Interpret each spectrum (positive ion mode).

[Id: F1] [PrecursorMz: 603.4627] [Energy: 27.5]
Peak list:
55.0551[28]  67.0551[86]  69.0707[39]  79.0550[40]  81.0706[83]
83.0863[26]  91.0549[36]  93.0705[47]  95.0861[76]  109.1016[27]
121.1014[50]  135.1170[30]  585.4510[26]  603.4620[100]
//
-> Best ion formula, uncertain: C37H63O6+. Estimated probability 0.74.
Annotated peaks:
- 55.0551 C4H7+
- 67.0551 C5H7+
- 69.0707 C5H9+
- 79.0550 C6H7+
- 81.0706 C6H9+
- 83.0863 C6H11+
- 91.0549 C7H7+
- 93.0705 C7H9+
- 95.0861 C7H11+
- 109.1016 C8H13+
- 121.1014 C9H13+
- 135.1170 C10H15+
- 585.4510 C37H61O5+ loss of H2O
- 603.4620 C37H63O6+ precursor

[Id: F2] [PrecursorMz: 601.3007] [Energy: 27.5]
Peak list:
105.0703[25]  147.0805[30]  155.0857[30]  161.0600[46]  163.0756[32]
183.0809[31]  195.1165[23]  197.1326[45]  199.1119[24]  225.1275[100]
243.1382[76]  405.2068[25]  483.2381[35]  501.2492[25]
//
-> Best ion formula, uncertain: C33H45O10+. Estimated probability 0.89.
Annotated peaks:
- 105.0703 C8H9+
- 147.0805 C10H11O+
- 155.0857 C12H11+
- 161.0600 C10H9O2+
- 163.0756 C10H11O2+
- 183.0809 C13H11O+
- 195.1165 C15H15+
- 197.1326 C15H17+
- 199.1119 C14H15O+
- 225.1275 C16H17O+
- 243.1382 C16H19O2+
- 405.2068 C26H29O4+
- 483.2381 C28H35O7+
- 501.2492 C28H37O8+

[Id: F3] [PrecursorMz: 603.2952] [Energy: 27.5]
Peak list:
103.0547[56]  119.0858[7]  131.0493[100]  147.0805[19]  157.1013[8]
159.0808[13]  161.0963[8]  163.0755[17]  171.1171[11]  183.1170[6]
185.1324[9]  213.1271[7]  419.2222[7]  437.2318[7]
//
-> [M+H]+ of C36H42O8; a weak lead is Ohchinin, COC(=O)CC1C2(C)C3=C(C)C(c4ccoc4)CC3OC2C2OCC3(C)C(O)CC(OC(=O)C=Cc4ccccc4)C1(C)C23 or something close to it. Likely class: Prenol lipids. Estimated probability 0.52.
Possible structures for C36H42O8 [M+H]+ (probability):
- Ohchinin, COC(=O)CC1C2(C)C3=C(C)C(c4ccoc4)CC3OC2C2OCC3(C)C(O)CC(OC(=O)C=Cc4ccccc4)C1(C)C23 35%
- something else 65%
Annotated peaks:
- 103.0547 C8H7+
- 119.0858 C9H11+
- 131.0493 C9H7O+
- 147.0805 C10H11O+
- 157.1013 C12H13+
- 159.0808 C11H11O+
- 161.0963 C11H13O+
- 163.0755 C10H11O2+
- 171.1171 C13H15+
- 183.1170 C14H15+
- 185.1324 C14H17+
- 213.1271 C15H17O+
- 419.2222 C27H31O4+

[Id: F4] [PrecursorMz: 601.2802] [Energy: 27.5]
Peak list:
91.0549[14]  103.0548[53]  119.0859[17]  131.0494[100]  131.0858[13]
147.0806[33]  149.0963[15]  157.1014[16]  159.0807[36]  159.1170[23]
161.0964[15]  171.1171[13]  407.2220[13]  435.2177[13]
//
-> Ion C36H41O8+, likely [M+H]+ of C36H40O8; structure open. Estimated probability 0.83.
Annotated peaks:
- 91.0549 C7H7+
- 103.0548 C8H7+
- 119.0859 C9H11+
- 131.0494 C9H7O+
- 131.0858 C10H11+
- 147.0806 C10H11O+
- 149.0963 C10H13O+
- 157.1014 C12H13+
- 159.0807 C11H11O+
- 159.1170 C12H15+
- 161.0964 C11H13O+
- 171.1171 C13H15+
- 407.2220 C26H31O4+
- 435.2177 C27H31O5+

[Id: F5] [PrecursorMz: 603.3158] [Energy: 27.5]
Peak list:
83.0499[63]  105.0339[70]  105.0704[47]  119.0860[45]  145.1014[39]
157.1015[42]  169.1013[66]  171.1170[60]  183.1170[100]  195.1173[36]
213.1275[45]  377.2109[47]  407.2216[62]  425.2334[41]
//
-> Ion C33H47O10+, likely [M+H]+ of C33H46O10; structure open. Estimated probability 0.72.
Annotated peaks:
- 83.0499 C5H7O+
- 105.0339 C7H5O+
- 105.0704 C8H9+
- 119.0860 C9H11+
- 145.1014 C11H13+
- 157.1015 C12H13+
- 169.1013 C13H13+
- 171.1170 C13H15+
- 183.1170 C14H15+
- 195.1173 C15H15+
- 213.1275 C15H17O+
- 377.2109 C25H29O3+
- 407.2216 C26H31O4+
- 425.2334 C26H33O5+

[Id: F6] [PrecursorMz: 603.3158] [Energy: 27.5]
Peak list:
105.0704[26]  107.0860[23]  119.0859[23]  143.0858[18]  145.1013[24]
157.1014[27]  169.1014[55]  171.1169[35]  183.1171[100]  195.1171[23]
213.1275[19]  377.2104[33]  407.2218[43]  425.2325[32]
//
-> Ion C33H47O10+, likely [M+H]+ of C33H46O10; structure open. Estimated probability 0.72.
Annotated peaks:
- 105.0704 C8H9+
- 107.0860 C8H11+
- 119.0859 C9H11+
- 143.0858 C11H11+
- 145.1013 C11H13+
- 157.1014 C12H13+
- 169.1014 C13H13+
- 171.1169 C13H15+
- 183.1171 C14H15+
- 195.1171 C15H15+
- 213.1275 C15H17O+
- 407.2218 C26H31O4+
- 425.2325 C26H33O5+

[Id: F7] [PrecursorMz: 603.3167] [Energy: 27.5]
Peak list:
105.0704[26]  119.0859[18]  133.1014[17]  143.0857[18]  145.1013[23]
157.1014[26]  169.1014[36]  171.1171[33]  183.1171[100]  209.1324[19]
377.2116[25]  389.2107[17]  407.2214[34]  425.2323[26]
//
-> Ion C33H47O10+, likely [M+H]+ of C33H46O10; structure open. Estimated probability 0.72.
Annotated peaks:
- 105.0704 C8H9+
- 119.0859 C9H11+
- 133.1014 C10H13+
- 143.0857 C11H11+
- 145.1013 C11H13+
- 157.1014 C12H13+
- 169.1014 C13H13+
- 171.1171 C13H15+
- 183.1171 C14H15+
- 209.1324 C16H17+
- 377.2116 C25H29O3+
- 425.2323 C26H33O5+

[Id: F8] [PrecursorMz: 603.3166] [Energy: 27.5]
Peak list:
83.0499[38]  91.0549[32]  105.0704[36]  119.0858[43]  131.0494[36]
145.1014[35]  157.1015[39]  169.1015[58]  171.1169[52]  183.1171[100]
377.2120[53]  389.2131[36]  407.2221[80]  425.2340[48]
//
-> Ion C33H47O10+, likely [M+H]+ of C33H46O10; structure open. Estimated probability 0.72.
Annotated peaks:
- 83.0499 C5H7O+
- 91.0549 C7H7+
- 105.0704 C8H9+
- 119.0858 C9H11+
- 131.0494 C9H7O+
- 145.1014 C11H13+
- 157.1015 C12H13+
- 169.1015 C13H13+
- 171.1169 C13H15+
- 183.1171 C14H15+
- 377.2120 C25H29O3+
- 407.2221 C26H31O4+
- 425.2340 C26H33O5+

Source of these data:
Study organism: Melia azedarach
Mass spectrometer: Q Exactive
Dataset: Reference metabolome of Melia azedarach, several tissues, redundant spectra removed
